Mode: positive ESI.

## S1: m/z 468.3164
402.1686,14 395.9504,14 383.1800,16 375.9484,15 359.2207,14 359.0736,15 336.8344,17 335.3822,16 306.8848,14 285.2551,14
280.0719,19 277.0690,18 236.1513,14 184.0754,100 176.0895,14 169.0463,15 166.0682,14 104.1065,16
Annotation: Best ion formula, uncertain: C22H47NO7P+. This scan alone may not settle the call. Retention time: 372 s.

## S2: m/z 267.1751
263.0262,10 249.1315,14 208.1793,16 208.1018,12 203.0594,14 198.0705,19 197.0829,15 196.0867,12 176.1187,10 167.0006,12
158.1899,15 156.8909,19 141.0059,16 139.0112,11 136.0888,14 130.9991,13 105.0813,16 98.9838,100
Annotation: Best ion formula, uncertain: C12H28O4P+. This scan alone may not settle the call. Some main peaks are unassigned, so the spectrum may be mixed. Retention time: 386 s.

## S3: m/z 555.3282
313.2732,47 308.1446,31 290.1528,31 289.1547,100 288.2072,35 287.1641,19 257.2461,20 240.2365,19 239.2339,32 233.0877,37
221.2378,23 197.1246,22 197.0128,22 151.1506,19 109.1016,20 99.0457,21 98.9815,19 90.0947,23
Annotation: Best ion formula, uncertain: C24H54NaO8P2+. This scan alone may not settle the call. Confidence 0.87. Retention time: 396 s.
Candidates for C12H27O4P [2M+Na]+, with the chance of each: Tributyl phosphate, CCCCOP(=O)(OCCCC)OCCCC 30% | Triisobutyl phosphate, CC(C)COP(=O)(OCC(C)C)OCC(C)C 5% | something else 65%
Annotated peaks: 99.0457 C5H7O2+ | 109.1016 C8H13+ | 257.2461 C16H33O2+ | 313.2732 C19H37O3+

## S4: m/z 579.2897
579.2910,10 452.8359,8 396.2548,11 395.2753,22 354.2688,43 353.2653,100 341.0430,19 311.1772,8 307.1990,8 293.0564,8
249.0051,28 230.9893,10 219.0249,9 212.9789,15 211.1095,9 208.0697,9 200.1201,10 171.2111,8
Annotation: Tentatively the lipid SQMG 16:0 (C25H48O11S, [M+Na]+). This scan alone may not settle the call. Confidence 0.58. Retention time: 410 s.
Annotated peaks: 171.2111 C12H27+

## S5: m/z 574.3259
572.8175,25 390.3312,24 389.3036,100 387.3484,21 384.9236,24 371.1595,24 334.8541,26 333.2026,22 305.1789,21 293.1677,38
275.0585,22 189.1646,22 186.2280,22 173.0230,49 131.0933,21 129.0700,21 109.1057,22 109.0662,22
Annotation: Best ion formula, uncertain: C25H52NO11S+. This ion alone may not settle the call. Confidence 0.51. Retention time: 415 s.
Annotated peaks: 109.0662 C7H9O+ | 129.0700 C10H9+ | 189.1646 C14H21+ | 305.1789 C15H29O4S+ | 387.3484 C23H47O4+ loss of C2H5NO7S

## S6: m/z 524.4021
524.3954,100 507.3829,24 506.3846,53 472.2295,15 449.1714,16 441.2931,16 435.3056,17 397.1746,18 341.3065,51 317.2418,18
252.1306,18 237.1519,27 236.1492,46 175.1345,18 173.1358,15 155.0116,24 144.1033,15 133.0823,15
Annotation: Best ion formula, uncertain: C30H54NO6+. This scan alone may not settle the call. Retention time: 419 s.

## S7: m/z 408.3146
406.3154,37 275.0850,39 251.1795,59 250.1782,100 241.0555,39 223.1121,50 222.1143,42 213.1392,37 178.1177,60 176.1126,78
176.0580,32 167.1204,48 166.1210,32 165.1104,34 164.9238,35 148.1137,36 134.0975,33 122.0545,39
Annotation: Best ion formula, uncertain: C24H42NO4+. This scan alone may not settle the call. Some main peaks are unassigned, so the spectrum may be mixed. Retention time: 499 s.

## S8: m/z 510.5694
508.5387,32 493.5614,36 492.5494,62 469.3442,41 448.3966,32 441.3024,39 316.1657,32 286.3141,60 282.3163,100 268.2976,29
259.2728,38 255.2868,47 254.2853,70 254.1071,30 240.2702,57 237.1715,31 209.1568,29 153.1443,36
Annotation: Best ion formula, uncertain: C34H72NO+. This scan alone may not settle the call. Retention time: 598 s.

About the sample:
Listed for the study as a whole: Acropora, Porites
Acquired on: maXis
Study design: Coral holobionts on remote reef islands were sampled along transects across the interface with competing algae or other corals. Samples A to E run from coral, through the interaction zone, into the competitor. The study tests how self versus non-self interactions change the coral metabolome.
Material: coral or algae tissue disc
Setting: Flint island
Extract: 70% methanol
Transect sample: C
Method: maXis qTOF positive mode
Title: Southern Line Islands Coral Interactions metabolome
